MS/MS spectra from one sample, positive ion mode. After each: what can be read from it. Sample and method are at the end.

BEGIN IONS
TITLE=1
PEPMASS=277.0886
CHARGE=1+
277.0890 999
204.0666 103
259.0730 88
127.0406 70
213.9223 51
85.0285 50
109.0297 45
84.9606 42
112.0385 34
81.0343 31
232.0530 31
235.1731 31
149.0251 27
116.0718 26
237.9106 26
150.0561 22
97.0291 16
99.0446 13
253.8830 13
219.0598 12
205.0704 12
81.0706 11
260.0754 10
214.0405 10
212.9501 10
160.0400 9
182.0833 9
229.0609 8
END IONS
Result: Small ions: 99.0446 C5H7O2+, 97.0291 C5H5O2+, 85.0285 C4H5O2+. Eluted at 35 s.

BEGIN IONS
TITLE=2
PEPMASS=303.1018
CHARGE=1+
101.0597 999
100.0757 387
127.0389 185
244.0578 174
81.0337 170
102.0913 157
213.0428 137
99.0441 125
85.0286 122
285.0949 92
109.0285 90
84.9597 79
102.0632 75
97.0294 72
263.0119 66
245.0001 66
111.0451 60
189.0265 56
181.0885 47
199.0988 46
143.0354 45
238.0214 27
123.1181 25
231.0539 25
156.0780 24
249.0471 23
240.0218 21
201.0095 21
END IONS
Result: Small ions: 127.0389 C6H7O3+, 109.0285 C6H5O2+, 102.0913 C5H12NO+, 101.0597 C5H9O2+, 100.0757 C5H10NO+, 99.0441 C5H7O2+, 85.0286 C4H5O2+, 81.0337 C5H5O+. Eluted at 40 s.

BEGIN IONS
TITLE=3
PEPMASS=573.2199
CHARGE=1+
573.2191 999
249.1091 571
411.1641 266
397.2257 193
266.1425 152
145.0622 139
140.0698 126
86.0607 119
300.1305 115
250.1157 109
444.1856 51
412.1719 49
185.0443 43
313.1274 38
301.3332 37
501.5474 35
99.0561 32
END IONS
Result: Small ions: 86.0607 C4H8NO+. Formula candidates: C30H34N2NaO8+ 0.16. Eluted at 151 s.

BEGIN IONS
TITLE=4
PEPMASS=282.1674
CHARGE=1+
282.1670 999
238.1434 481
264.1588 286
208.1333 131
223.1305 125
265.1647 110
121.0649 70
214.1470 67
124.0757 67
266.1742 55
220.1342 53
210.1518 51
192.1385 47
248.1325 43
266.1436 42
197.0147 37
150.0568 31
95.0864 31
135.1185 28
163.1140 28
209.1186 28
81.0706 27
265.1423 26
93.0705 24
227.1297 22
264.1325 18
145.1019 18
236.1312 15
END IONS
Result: Best ion formula, uncertain: C13H25NNaO4+. Another ion of the same compound would help confirm this. Eluted at 152 s.

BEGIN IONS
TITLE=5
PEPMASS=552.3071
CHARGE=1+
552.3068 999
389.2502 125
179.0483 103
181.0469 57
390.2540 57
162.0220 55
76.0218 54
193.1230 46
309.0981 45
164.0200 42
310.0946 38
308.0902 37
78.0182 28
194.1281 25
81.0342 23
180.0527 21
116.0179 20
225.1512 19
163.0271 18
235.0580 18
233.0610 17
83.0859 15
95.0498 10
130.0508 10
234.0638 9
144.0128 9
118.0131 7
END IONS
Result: Small ions: 95.0498 C6H7O+, 83.0859 C6H11+. Eluted at 168 s.

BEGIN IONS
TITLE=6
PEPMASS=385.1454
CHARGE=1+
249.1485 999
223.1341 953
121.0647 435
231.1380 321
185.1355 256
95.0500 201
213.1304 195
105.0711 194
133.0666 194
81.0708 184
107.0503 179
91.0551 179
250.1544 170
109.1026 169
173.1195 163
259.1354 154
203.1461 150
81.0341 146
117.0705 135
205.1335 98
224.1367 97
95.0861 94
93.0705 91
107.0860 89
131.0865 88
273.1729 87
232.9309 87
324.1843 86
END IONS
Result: Small ions: 121.0647 C8H9O+, 117.0705 C9H9+, 107.0860 C8H11+, 95.0861 C7H11+, 93.0705 C7H9+, 81.0341 C5H5O+. Eluted at 175 s.

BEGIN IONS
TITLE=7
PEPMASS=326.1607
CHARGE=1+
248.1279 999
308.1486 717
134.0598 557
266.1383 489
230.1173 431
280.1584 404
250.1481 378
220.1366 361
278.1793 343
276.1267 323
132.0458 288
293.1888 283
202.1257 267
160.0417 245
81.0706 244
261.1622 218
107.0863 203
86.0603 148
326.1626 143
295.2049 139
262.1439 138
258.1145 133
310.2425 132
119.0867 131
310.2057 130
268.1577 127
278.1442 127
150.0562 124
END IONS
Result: Mass differences fit CH2O2 + H2O to 262.1439. Formula candidates: C16H24NO6+ 0.59. If right, neutral C16H23NO6, [M+H]+. If C16H24NO6+: assigned ions: 308.1486 C16H22NO5+, 266.1383 C14H20NO4+, 262.1439 C15H20NO3+, 248.1279 C14H18NO3+, 230.1173 C14H16NO2+, 134.0598 C8H8NO+, 107.0863 C8H11+, 86.0603 C4H8NO+, 81.0706 C6H9+. Eluted at 186 s.

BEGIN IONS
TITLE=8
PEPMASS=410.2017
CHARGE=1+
195.1129 999
174.1125 839 C8H16NO3+
127.0391 830 C6H7O3+
156.1020 755 C8H14NO2+
85.0286 699 C4H5O2+
105.0182 501 C3H5O4+
97.0283 442 C5H5O2+
109.0285 386 C6H5O2+
145.0501 376 C6H9O4+
126.0564 364
142.1225 333
159.0310 228 C9H5NO2+•
86.0610 191
159.1520 187
81.0344 175 C5H5O+
231.0535 164
193.1231 113 C12H17O2+
81.0706 103 C6H9+
99.0448 97 C5H7O2+
87.0085 90 C3H3O3+
108.0450 69
379.0900 68
125.0969 66 C8H13O+
166.0521 62
380.2011 61
87.0444 58 C4H7O2+
121.1025 57
135.0819 56
END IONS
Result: Ion formula C17H32NO10+; adduct and structure open. Eluted at 206 s.

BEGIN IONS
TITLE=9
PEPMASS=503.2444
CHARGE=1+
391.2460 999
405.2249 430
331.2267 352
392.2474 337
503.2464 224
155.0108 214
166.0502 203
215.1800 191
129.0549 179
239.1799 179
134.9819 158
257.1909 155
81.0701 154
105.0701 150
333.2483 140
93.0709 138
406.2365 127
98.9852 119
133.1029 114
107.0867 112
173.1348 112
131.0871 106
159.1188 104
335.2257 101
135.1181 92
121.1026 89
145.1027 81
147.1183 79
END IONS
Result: Small ions: 129.0549 C6H9O3+, 105.0701 C8H9+, 81.0701 C6H9+. Eluted at 238 s.

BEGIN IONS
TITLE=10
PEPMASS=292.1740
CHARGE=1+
133.1012 999
151.1118 913 C10H15O+
215.1279 703 C11H19O4+ (loss of C2H7NO2)
275.2001 638
179.1067 579 C11H15O2+
229.1435 528 C12H21O4+ (loss of CH5NO2)
107.0856 494 C8H11+
183.1381 328 C11H19O2+
109.1012 260 C8H13+
211.1326 245 C12H19O3+ (loss of CH7NO3)
81.0700 243 C6H9+
105.0699 217 C8H9+
161.0962 211 C11H13O+
91.0543 205 C7H7+
93.0699 193 C7H9+
119.0856 175 C9H11+
151.0757 174 C9H11O2+
95.0856 165 C7H11+
149.0961 165 C10H13O+
197.1171 141 C11H17O3+ (loss of C2H9NO3)
97.0649 139 C6H9O+
79.0544 138 C6H7+
275.1527 137
121.1012 137
145.1012 132 C11H13+
169.1223 130 C10H17O2+
147.1169 124 C11H15+
134.1045 123
END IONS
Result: Best ion formula, uncertain: C13H26NO6+. Eluted at 243 s.

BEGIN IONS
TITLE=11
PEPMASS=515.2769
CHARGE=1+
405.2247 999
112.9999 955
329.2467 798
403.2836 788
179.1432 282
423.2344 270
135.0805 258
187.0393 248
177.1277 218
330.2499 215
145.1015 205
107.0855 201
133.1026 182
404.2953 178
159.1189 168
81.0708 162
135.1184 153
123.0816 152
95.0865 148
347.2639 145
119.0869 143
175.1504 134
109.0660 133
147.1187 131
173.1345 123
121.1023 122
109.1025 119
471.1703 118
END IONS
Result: Small ions: 145.1015 C11H13+, 135.0805 C9H11O+, 107.0855 C8H11+. Eluted at 249 s.

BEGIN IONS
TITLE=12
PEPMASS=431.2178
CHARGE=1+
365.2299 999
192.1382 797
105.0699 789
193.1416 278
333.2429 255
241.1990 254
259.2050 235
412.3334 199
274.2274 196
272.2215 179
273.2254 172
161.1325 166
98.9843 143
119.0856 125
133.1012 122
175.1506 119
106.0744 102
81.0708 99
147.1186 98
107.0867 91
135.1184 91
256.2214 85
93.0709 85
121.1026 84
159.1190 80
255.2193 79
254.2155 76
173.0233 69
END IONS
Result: Small ions: 161.1325 C12H17+, 119.0856 C9H11+, 105.0699 C8H9+. Eluted at 252 s.

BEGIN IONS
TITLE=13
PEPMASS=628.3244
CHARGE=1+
481.2718 999 C33H37O3+
296.1681 434
482.2757 320
412.2041 318 C28H28O3+•
85.0290 103 C4H5O2+
413.2125 96 C28H29O3+
231.0461 95
121.1020 92
233.1562 87
297.1740 85
95.0862 84 C7H11+
109.1021 81 C8H13+
382.2466 74
364.2366 74
105.0708 73 C8H9+
91.0398 73 C3H7O3+
284.1216 71
81.0706 69 C6H9+
147.1180 68
539.2930 68
131.0868 65
163.1125 62 C11H15O+
181.1239 62
83.0861 58 C6H11+
119.0866 58
297.8192 58
133.1024 54
167.1088 54
END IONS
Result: Best ion formula, uncertain: C38H46NO7+. A better scan would help confirm this. Eluted at 272 s.

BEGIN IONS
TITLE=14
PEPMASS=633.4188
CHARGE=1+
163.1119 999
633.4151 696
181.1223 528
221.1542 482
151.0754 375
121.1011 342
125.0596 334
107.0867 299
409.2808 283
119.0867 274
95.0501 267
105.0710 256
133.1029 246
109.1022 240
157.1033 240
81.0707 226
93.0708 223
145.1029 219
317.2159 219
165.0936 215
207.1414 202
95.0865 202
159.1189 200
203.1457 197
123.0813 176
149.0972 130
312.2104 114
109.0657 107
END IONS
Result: Small ions: 163.1119 C11H15O+, 125.0596 C7H9O2+. Eluted at 275 s.

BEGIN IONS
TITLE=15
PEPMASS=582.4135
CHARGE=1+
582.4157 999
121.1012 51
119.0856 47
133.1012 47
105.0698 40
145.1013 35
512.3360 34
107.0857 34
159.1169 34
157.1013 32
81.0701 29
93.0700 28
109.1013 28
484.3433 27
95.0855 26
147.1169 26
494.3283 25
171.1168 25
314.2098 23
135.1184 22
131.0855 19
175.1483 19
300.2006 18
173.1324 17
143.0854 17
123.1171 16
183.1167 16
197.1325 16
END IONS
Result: Small ions: 173.1324 C13H17+, 171.1168 C13H15+, 159.1169 C12H15+, 157.1013 C12H13+, 147.1169 C11H15+, 145.1013 C11H13+, 143.0854 C11H11+, 131.0855 C10H11+, 123.1171 C9H15+, 119.0856 C9H11+, 109.1013 C8H13+, 107.0857 C8H11+, 105.0698 C8H9+, 95.0855 C7H11+, 93.0700 C7H9+, 81.0701 C6H9+. Formula candidates: C36H56NO5+ 0.22. Eluted at 306 s.

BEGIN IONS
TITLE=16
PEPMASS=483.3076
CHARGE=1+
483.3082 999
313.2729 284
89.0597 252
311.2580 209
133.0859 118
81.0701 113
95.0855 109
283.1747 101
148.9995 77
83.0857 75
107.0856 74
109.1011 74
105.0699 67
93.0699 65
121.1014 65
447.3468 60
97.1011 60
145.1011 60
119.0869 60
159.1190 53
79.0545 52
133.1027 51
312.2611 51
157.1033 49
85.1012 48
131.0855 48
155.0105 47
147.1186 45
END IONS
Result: Small ions: 145.1011 C11H13+, 131.0855 C10H11+, 109.1011 C8H13+, 107.0856 C8H11+, 105.0699 C8H9+, 97.1011 C7H13+, 95.0855 C7H11+, 93.0699 C7H9+, 89.0597 C4H9O2+, 85.1012 C6H13+, 83.0857 C6H11+, 81.0701 C6H9+, 79.0545 C6H7+. Formula candidates: C23H48O8P+ 0.47; C25H43N2O7+ 0.10. Eluted at 335 s.

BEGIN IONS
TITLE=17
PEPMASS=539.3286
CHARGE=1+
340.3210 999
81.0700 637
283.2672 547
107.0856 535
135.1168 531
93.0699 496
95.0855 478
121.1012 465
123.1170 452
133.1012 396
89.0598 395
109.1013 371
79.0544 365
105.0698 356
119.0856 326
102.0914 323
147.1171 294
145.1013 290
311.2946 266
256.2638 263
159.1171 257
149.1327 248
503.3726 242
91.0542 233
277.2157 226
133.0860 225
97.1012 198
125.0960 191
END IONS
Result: Small ions: 159.1171 C12H15+, 149.1327 C11H17+, 147.1171 C11H15+, 145.1013 C11H13+, 135.1168 C10H15+, 125.0960 C8H13O+, 123.1170 C9H15+, 119.0856 C9H11+, 109.1013 C8H13+, 107.0856 C8H11+, 105.0698 C8H9+, 102.0914 C5H12NO+, 97.1012 C7H13+, 95.0855 C7H11+, 93.0699 C7H9+, 91.0542 C7H7+, 89.0598 C4H9O2+, 81.0700 C6H9+, 79.0544 C6H7+. Eluted at 336 s.

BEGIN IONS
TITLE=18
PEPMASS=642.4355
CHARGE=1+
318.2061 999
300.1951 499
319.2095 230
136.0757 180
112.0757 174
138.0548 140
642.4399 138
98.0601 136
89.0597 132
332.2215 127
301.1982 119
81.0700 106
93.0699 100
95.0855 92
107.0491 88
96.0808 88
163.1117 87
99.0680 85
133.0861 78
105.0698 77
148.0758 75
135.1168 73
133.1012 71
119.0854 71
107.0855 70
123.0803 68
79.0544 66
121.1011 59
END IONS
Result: Small ions: 163.1117 C11H15O+, 138.0548 C7H8NO2+, 136.0757 C8H10NO+, 135.1168 C10H15+, 123.0803 C8H11O+, 119.0854 C9H11+, 112.0757 C6H10NO+, 107.0855 C8H11+, 107.0491 C7H7O+, 105.0698 C8H9+, 98.0601 C5H8NO+, 96.0808 C6H10N+, 95.0855 C7H11+, 93.0699 C7H9+, 89.0597 C4H9O2+, 81.0700 C6H9+, 79.0544 C6H7+. Eluted at 341 s.

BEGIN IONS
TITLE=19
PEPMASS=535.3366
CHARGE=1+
535.3391 999 C32H48NaO5+ (precursor)
93.0699 60 C7H9+
81.0700 57 C6H9+
133.1012 55
107.0856 50 C8H11+
109.1013 45 C8H13+
337.1768 44 C20H26NaO3+
105.0700 42 C8H9+
95.0857 42 C7H11+
121.1013 39
282.2785 38
135.1168 35 C10H15+
151.1116 35 C10H15O+
79.0544 32 C6H7+
501.3565 29
119.0858 24 C9H11+
145.0116 24 C3H6NaO5+
159.1166 24 C12H15+
145.1014 24 C11H13+
291.2316 23 C19H31O2+
83.0857 22 C6H11+
147.1168 21 C11H15+
149.1326 20 C11H17+
355.0699 20
131.0859 20 C10H11+
125.0960 19 C8H13O+
281.2958 18
97.1022 18
END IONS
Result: Best ion formula, uncertain: C32H48NaO5+. Another ion of the same compound would help confirm this. Eluted at 343 s.

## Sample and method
Organism: Zea mays
Instrument: Q-Exactive
Preparation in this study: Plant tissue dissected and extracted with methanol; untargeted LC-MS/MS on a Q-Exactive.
Treatment: untreated control
Extract: methanol
Material: corn plant tissue
Study: Corn-Bacillus Interaction V
MassIVE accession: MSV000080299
